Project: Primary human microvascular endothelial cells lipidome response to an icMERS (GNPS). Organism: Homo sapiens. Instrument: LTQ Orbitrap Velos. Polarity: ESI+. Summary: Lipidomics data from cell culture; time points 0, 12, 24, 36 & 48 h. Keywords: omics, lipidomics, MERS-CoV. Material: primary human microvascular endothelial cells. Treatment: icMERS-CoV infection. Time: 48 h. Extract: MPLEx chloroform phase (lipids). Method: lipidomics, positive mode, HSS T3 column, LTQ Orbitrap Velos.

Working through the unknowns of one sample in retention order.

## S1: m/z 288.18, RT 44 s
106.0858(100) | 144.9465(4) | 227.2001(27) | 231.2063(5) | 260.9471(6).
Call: Small ions: 106.0858 C4H12NO2+.

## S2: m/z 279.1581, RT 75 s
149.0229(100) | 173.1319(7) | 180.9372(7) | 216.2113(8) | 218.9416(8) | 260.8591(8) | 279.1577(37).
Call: Small ions: 173.1319 C13H17+.

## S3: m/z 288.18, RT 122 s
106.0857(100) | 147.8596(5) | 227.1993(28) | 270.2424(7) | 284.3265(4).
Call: Small ions: 106.0857 C4H12NO2+.

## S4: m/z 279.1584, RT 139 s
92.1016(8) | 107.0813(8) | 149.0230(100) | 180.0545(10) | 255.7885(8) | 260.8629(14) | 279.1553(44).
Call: Unassigned.

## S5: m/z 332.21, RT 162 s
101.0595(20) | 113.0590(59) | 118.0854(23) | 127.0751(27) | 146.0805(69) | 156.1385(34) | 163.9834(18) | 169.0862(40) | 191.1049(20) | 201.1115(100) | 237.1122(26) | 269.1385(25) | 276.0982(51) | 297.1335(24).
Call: Small ions: 156.1385 C9H18NO+, 118.0854 C5H12NO2+.

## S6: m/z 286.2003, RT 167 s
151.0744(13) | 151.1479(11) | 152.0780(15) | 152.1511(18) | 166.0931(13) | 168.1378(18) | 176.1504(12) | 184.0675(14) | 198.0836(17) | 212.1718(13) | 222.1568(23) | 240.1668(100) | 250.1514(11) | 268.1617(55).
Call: Small ions: 151.1479 C11H19+.

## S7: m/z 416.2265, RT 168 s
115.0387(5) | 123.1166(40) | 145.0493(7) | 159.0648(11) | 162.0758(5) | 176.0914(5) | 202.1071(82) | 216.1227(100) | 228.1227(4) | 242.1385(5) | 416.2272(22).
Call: Small ions: 123.1166 C9H15+.

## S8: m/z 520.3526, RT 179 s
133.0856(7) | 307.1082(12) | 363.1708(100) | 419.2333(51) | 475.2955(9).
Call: No confident match or formula.

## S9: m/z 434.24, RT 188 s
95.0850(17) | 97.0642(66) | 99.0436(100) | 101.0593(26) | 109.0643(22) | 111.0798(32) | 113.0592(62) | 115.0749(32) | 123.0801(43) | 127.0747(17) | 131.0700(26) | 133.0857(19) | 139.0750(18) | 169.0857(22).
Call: Small ions: 95.0850 C7H11+.

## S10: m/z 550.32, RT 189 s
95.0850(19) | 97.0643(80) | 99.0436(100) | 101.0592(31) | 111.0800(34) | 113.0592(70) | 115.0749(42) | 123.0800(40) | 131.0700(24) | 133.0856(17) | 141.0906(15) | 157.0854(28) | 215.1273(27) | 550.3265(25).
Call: Small ions: 95.0850 C7H11+.

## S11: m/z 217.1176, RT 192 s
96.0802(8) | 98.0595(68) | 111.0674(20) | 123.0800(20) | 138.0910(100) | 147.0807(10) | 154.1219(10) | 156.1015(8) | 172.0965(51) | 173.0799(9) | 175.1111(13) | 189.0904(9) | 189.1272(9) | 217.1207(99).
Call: Small ions: 96.0802 C6H10N+.

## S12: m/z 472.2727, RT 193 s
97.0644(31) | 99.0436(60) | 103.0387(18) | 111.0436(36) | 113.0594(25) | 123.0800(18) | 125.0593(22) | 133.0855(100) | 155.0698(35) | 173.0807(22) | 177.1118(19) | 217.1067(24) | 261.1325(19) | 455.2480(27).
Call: Small ions: 103.0387 C4H7O3+.

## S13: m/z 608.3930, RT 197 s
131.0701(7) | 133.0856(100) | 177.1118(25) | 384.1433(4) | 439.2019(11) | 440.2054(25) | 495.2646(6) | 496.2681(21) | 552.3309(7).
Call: Small ions: 131.0701 C6H11O3+.

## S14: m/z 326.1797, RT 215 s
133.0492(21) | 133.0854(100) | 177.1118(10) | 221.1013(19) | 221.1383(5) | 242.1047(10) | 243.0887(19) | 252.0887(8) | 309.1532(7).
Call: No annotation.

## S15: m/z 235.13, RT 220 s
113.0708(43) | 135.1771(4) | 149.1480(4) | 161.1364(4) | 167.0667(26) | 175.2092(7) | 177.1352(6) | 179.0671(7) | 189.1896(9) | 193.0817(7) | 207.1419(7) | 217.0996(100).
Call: Small ions: 113.0708 C5H9N2O+.
